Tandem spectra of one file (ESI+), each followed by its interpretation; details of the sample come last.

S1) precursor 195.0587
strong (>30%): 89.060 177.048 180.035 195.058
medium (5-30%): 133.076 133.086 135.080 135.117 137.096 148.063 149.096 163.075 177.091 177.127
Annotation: Precursor loses H2O to 177.048. Low-mass fragments fit 135.080 C9H11O+, 133.076 C8H9N2+. Retention time: 6.7 min.

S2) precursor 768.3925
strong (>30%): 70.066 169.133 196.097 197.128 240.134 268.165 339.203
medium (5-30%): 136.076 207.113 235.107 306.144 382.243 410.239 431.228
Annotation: Low-mass fragments fit 169.133 C9H17N2O+, 136.076 C8H10NO+, 70.066 C4H8N+. Retention time: 6.7 min.

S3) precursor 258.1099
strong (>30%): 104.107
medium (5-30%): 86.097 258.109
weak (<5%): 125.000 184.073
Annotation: Low-mass fragments fit 104.107 C5H14NO+, 86.097 C5H12N+. Formula candidates: C8H21NO6P+ 0.78; C10H21KNO4+ 0.08. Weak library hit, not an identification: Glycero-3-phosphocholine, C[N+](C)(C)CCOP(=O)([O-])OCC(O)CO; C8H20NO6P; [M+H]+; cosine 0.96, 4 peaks. Retention time: 6.7 min.

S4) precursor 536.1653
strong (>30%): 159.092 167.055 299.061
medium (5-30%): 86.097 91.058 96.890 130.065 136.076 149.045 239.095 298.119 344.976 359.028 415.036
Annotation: Reads as siloxane background ion. Estimated probability 0.95. Retention time: 6.8 min.

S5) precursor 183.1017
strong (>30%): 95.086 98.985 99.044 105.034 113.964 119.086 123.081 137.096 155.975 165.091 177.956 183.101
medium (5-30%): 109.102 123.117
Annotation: Precursor loses H2O to 165.091, CH2O2 to 137.096, C2H4O2 to 123.081, CH2O2 + H2O to 119.086. Best ion formula, uncertain: C10H15O3+. The call may need more than this one scan. Estimated probability 0.62. Retention time: 6.8 min.

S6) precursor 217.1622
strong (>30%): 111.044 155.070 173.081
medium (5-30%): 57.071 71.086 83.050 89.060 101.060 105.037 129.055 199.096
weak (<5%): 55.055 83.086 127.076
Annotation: Low-mass fragments fit 71.086 C5H11+. Retention time: 6.8 min.

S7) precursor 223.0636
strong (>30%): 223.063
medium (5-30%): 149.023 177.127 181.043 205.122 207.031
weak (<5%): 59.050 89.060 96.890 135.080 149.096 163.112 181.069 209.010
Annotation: Low-mass fragments fit 135.080 C9H11O+, 89.060 C4H9O2+. Retention time: 6.9 min.

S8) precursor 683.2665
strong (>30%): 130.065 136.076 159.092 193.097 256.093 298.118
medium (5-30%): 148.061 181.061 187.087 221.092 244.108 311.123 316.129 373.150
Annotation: Best ion formula, uncertain: C32H39N6O11+. Class: Polypeptides. Estimated probability 0.58. Retention time: 6.9 min.
Candidates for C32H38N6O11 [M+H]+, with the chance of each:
NC(CCC(=O)O)C(=O)NC(Cc1c[nH]c2ccccc12)C(=O)NC(CCC(=O)O)C(=O)NC(Cc1ccc(O)cc1)C(=O)NCC(=O)O: 15%
CC(N)C(=O)NC(Cc1ccc(O)cc1)C(=O)NC(Cc1c[nH]c2ccccc12)C(=O)NC(CCC(=O)O)C(=O)NC(CC(=O)O)C(=O)O (in silico): 3%
other: 82%

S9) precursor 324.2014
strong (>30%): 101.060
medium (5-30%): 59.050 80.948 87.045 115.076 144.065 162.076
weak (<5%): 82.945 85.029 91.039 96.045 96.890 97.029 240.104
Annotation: Best ion formula, uncertain: C14H30NO7+. The call may need more than this one scan. Estimated probability 0.76. Retention time: 7.5 min.

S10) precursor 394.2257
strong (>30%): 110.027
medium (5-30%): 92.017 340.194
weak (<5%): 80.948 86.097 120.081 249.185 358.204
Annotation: Best ion formula, uncertain: C18H36NO6S+. Estimated probability 0.51. Retention time: 7.5 min.

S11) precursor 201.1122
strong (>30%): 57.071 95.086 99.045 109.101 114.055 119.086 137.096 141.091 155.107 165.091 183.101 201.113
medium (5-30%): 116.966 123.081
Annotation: Precursor loses H2O to 183.101, 2 H2O to 165.091, CH2O2 to 155.107, CH2O2 + H2O to 137.096. Ion formula C10H17O4+; adduct and structure open. Estimated probability 0.96. Retention time: 7.7 min.

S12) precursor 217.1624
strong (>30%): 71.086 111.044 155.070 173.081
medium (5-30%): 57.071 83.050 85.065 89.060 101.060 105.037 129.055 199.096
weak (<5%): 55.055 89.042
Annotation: Low-mass fragments fit 85.065 C5H9O+. Retention time: 7.7 min.

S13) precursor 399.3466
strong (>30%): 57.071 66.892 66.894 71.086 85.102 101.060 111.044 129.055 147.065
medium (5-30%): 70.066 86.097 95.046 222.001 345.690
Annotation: Low-mass fragments fit 129.055 C6H9O3+, 111.044 C6H7O2+, 85.102 C6H13+. Retention time: 7.7 min.

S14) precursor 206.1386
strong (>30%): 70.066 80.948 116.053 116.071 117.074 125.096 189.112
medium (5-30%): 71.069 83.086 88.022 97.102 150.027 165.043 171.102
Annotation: Precursor loses NH3 to 189.112. Ion formula C9H20NO4+; adduct and structure open. Retention time: 7.8 min.

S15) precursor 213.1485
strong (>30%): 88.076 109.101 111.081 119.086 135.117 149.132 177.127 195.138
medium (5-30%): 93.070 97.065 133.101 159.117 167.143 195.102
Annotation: Precursor loses H2O to 195.138, 2 H2O to 177.127, 3 H2O to 159.117, CH2O2 + H2O to 149.132. Likely formula C12H20O3 ([M+H]+, ion C12H21O3+). Estimated probability 0.82. Retention time: 7.8 min.

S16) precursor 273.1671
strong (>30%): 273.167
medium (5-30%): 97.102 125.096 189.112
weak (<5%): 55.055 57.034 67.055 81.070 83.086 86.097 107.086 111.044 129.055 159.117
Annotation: Likely formula C12H26O5 ([M+Na]+, ion C12H26NaO5+). Class: Organooxygen compounds. This ion alone may not settle the call. Estimated probability 0.90. Retention time: 7.8 min.

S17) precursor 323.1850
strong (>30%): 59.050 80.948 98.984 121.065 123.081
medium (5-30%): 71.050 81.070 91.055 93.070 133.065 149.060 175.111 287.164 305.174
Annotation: Precursor loses 2 H2O to 287.164. Likely formula C18H26O5 ([M+H]+, ion C18H27O5+). Estimated probability 0.82. Retention time: 7.8 min.

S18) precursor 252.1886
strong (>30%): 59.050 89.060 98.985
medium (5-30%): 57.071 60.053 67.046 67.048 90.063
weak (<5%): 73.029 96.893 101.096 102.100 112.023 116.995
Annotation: Ion formula C12H27O5+; adduct and structure open. What was isolated is the M+1 isotope of that ion. Retention time: 7.9 min.

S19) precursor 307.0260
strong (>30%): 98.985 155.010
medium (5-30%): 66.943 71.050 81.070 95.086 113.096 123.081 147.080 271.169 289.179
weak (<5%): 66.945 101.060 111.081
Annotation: Low-mass fragments fit 95.086 C7H11+, 81.070 C6H9+. Retention time: 7.9 min.

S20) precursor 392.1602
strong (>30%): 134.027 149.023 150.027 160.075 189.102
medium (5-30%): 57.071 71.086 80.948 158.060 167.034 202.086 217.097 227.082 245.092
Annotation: Likely formula C22H21N3O4 ([M+H]+, ion C22H22N3O4+). Estimated probability 0.77. Retention time: 8.0 min.
Candidates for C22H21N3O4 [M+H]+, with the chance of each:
N#CCCOc1ccc(C2OC(c3c[nH]c4ccccc34)C(=O)NC2CO)cc1: 34%
other: 66%

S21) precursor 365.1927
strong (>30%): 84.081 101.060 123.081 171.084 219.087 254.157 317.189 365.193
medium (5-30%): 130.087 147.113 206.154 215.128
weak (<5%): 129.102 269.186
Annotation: Likely formula C16H32N2O3S2 ([M+H]+, ion C16H33N2O3S2+). Class: Carboxylic acids and derivatives. Estimated probability 0.76. Retention time: 8.0 min.
Candidates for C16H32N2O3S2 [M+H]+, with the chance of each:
CSCCC(CCCCC(=O)NCCCCC(N)C(=O)O)SC (in silico): 18%
other: 82%

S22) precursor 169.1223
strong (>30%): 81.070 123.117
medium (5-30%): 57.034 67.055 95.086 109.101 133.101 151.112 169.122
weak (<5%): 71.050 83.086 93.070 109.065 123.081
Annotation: Precursor loses H2O to 151.112, CH2O2 to 123.117. Likely formula C10H16O2 ([M+H]+, ion C10H17O2+). Estimated probability 0.77. Retention time: 8.2 min.
Candidates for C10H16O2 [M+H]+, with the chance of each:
Chrysanthemic acid, CC(C)=CC1C(C(=O)O)C1(C)C: 10%
CC1COC(=O)C2C(C)CCC12: 7%
other: 83%

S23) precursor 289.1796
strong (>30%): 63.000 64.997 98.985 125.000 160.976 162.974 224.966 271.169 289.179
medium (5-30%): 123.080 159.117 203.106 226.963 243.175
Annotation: Precursor loses H2O to 271.169, CH2O2 to 243.175. Best ion formula, uncertain: C18H25O3+. Some main peaks are unassigned, so the spectrum may be mixed. Retention time: 8.2 min.

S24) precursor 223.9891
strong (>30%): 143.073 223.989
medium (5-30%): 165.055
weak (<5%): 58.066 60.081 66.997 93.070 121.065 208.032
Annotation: Unknown. Retention time: 8.2 min.

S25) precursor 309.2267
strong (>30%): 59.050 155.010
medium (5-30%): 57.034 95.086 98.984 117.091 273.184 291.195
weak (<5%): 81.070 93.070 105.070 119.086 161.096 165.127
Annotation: Likely formula C15H32O6 ([M+H]+, ion C15H33O6+). Class: Organooxygen compounds. Estimated probability 0.87. Retention time: 8.4 min.
Candidates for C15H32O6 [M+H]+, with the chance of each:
PPG (5), CC(O)COC(C)COC(C)COC(C)COC(C)CO: 30%
CC(O)COCC(C)OC(C)COCC(C)OC(C)CO: 5%
CC(O)COC(C)COCC(C)OCC(C)OCC(C)O: 3%
other: 62%

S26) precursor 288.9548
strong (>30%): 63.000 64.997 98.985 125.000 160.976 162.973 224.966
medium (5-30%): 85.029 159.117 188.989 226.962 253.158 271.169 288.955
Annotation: Low-mass fragments fit 85.029 C4H5O2+. Retention time: 8.4 min.

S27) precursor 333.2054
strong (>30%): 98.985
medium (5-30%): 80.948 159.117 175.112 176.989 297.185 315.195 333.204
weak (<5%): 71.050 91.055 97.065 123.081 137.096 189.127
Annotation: Precursor loses H2O to 315.195. Ion formula C20H29O4+; adduct and structure open. Some main peaks are unassigned, so the spectrum may be mixed. Retention time: 8.4 min.

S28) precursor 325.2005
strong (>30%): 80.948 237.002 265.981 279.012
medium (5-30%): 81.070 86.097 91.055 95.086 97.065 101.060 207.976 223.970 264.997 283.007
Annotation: Low-mass fragments fit 95.086 C7H11+, 86.097 C5H12N+, 81.070 C6H9+. Retention time: 8.4 min.

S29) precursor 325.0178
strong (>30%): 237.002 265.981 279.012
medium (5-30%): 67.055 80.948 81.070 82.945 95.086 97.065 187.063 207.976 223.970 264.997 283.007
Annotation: Precursor loses CH2O2 to 279.012, C2H4O2 to 264.997. Low-mass fragments fit 97.065 C6H9O+, 95.086 C7H11+, 81.070 C6H9+. Formula candidates: C7H10N4O9P+ 0.38. Retention time: 8.5 min.

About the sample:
Organism listed for the study: Bathymodiolus antarcticus|1684310
Mass spectrometer: Q Exactive
Preparation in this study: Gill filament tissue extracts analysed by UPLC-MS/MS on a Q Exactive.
Material: gill filament
Title: MetaboLights MTBLS746 - GNPS Spatial metabolomics of in situ, host-microbe interactions (UPLC-MS/MS assay)
MassIVE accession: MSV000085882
